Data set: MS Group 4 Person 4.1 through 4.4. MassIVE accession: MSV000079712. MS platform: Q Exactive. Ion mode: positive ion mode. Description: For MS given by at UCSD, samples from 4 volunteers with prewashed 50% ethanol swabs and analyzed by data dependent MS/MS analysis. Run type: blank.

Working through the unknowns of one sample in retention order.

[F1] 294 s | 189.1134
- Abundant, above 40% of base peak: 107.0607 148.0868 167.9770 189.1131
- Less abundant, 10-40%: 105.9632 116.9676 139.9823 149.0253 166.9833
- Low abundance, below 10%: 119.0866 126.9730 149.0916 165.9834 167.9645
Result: Best ion formula, uncertain: C10H13N4+. This spectrum alone may not be enough to confirm it.

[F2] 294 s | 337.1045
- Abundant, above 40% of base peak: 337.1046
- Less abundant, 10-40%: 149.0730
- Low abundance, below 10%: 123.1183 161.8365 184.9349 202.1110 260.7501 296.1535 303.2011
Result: Best ion formula, uncertain: C15H22KO6+. Another ion of the same compound would help confirm this.

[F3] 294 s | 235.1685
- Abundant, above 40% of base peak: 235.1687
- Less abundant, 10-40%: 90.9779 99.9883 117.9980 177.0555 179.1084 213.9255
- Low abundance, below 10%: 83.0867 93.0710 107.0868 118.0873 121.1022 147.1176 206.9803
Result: Best ion formula, uncertain: C15H23O2+. A better scan would help confirm this.

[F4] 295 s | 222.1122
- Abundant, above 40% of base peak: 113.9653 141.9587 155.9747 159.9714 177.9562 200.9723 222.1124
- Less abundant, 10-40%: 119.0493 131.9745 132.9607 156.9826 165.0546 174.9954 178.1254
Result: Best ion formula, uncertain: C12H16NO3+. This spectrum alone may not be enough to confirm it. Much of the strong signal is not assigned to this ion.

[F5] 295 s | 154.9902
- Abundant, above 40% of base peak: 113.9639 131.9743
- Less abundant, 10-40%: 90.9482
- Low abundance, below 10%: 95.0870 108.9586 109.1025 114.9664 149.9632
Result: Reads as inorganic or metal-containing ion.

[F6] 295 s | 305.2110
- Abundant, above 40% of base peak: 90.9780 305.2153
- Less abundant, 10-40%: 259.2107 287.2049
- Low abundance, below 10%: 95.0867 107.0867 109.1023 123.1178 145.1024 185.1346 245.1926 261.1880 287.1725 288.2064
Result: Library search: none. No formula scored well. By mass alone: 123.1178 C9H15+.

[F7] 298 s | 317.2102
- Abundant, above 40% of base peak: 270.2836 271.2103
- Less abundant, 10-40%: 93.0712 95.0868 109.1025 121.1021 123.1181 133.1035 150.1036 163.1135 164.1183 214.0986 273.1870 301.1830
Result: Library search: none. No formula scored well. By mass alone: 164.1183 C9H14N3+, 121.1021 C9H13+.

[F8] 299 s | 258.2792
- Abundant, above 40% of base peak: 258.2789 [precursor]
- Less abundant, 10-40%: 95.0869 [C7H11+]
- Low abundance, below 10%: 89.1232 113.0608 239.1206 240.2698 [C16H34N+ (loss of H2O)]
Result: Best ion formula, uncertain: C16H36NO+.

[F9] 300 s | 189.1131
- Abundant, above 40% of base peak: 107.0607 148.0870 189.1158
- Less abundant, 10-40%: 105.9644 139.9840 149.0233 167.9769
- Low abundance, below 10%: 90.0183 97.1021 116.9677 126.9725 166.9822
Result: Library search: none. No formula scored well. By mass alone: 148.0870 C8H10N3+, 107.0607 C6H7N2+.

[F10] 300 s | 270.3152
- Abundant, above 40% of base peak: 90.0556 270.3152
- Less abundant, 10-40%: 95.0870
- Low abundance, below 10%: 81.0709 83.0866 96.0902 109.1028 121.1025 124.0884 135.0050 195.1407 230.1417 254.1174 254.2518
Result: Ion formula C18H40N+; adduct and structure open. A better scan would help confirm this.

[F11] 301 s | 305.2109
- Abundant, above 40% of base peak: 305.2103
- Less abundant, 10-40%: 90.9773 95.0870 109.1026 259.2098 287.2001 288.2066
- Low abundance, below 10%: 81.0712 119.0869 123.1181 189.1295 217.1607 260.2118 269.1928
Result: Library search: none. No formula scored well.

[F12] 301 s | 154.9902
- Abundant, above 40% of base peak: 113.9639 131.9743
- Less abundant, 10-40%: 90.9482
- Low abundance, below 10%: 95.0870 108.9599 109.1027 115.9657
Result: Likely iron adduct ion: FeC4H7N2O+.

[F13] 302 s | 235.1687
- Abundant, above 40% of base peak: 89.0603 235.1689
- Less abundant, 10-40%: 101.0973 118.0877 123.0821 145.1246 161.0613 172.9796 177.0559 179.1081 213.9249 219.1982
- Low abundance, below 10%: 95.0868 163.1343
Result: Ion formula C15H23O2+; adduct and structure open. A better scan would help confirm this.

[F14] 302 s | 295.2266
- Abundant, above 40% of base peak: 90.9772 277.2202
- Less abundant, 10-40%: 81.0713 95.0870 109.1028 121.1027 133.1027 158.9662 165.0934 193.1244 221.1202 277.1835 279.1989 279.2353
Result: Ion formula C18H31O3+; adduct and structure open. Much of the strong signal is not assigned to this ion.

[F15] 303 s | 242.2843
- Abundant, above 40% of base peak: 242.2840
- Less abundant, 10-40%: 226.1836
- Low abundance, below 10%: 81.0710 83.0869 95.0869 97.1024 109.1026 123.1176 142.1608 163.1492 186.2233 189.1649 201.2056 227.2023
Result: Best ion formula, uncertain: C16H36N+.

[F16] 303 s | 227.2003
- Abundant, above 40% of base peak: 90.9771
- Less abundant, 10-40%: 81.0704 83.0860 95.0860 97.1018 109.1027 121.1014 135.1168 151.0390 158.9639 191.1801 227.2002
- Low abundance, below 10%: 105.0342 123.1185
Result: Ion formula C14H27O2+; adduct and structure open. A better scan would help confirm this. Much of the strong signal is not assigned to this ion.

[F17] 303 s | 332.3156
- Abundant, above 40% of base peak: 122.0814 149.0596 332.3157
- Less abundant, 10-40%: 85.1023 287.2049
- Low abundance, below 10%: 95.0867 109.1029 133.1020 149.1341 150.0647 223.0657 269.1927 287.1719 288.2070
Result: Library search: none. No formula scored well. By mass alone: 122.0814 C4H12NO3+.

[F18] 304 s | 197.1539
- Abundant, above 40% of base peak: 83.0861 [C6H11+] 85.0289 [C4H5O2+] 95.0861 [C7H11+] 97.1016 [C7H13+] 100.0762 105.0337 109.1015 [C8H13+ (loss of C4H8O2)] 151.1480 [C11H19+ (loss of CH2O2)] 197.1534 [precursor]
- Less abundant, 10-40%: 81.0704 [C6H9+] 99.0454 [C5H7O2+ (loss of C7H14)] 115.9654 119.0494 179.1454
Result: Ion formula C12H21O2+; adduct and structure open.

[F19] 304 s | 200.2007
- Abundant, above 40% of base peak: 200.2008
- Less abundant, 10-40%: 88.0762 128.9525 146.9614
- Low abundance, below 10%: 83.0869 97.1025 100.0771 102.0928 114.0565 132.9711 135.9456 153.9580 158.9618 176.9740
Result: Likely formula C12H25NO ([M+H]+, ion C12H26NO+).

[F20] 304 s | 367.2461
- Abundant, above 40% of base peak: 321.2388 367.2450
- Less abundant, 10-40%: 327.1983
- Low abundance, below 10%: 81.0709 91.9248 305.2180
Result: Best ion formula, uncertain: C19H36NaO5+. A better scan would help confirm this.

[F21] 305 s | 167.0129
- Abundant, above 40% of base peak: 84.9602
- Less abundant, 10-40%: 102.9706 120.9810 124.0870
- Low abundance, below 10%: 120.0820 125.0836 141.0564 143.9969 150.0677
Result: Reads as inorganic or metal-containing ion.

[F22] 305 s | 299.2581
- Abundant, above 40% of base peak: 81.0704 [C6H9+] 83.0862 [C6H11+] 95.0870 97.1017 [C7H13+] 109.1026 111.1171 [C8H15+] 245.2305 282.2790
- Less abundant, 10-40%: 121.1026 123.1183 133.1026 [C10H13+] 151.1128 [C10H15O+] 165.9800 263.2411
Result: Ion formula C18H35O3+; adduct and structure open. A better scan would help confirm this.

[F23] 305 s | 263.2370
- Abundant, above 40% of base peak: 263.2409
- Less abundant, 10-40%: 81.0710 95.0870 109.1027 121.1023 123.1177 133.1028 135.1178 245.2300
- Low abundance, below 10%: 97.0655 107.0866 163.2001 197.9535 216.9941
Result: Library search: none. No formula scored well. By mass alone: 135.1178 C10H15+, 123.1177 C9H15+, 97.0655 C6H9O+.

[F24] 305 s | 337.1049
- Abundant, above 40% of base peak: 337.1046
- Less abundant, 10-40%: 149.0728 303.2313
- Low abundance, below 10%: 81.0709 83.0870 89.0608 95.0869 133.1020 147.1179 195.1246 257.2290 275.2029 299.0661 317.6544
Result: Best ion formula, uncertain: C18H18NaO5+. A better scan would help confirm this.

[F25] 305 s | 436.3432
- Abundant, above 40% of base peak: 149.0233 [C8H5O3+]
- Less abundant, 10-40%: 140.0696 167.0359
- Low abundance, below 10%: 102.0926 [C5H12NO+] 154.0667 221.8221 342.0080 407.3152
Result: Best ion formula, uncertain: C26H46NO4+. Class: Benzene and substituted derivatives.

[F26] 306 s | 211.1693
- Abundant, above 40% of base peak: 85.0289 [C4H5O2+] 91.0547 [C7H7+] 95.0859 [C7H11+] 109.1014 [C8H13+] 211.1689 [precursor]
- Less abundant, 10-40%: 81.0705 [C6H9+] 83.0860 [C6H11+] 97.0661 [C6H9O+] 97.1027 115.1121 [C7H15O+ (loss of C6H8O)] 123.1186 165.1661 175.1505 193.1589 [C13H21O+ (loss of H2O)]
Result: Likely formula C13H22O2 ([M+H]+, ion C13H23O2+).

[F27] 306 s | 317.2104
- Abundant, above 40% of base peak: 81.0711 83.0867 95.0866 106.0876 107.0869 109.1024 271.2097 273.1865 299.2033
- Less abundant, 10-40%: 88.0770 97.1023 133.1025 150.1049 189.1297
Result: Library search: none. No formula scored well.

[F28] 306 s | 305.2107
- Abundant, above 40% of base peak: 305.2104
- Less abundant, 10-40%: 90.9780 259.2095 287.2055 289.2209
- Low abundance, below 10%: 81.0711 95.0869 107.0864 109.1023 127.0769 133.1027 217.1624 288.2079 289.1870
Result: Ion formula C19H29O3+; adduct and structure open.

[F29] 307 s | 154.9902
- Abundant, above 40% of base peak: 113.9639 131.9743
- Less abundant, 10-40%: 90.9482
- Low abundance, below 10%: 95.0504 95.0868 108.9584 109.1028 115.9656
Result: Likely iron adduct ion: FeC4H7N2O+.
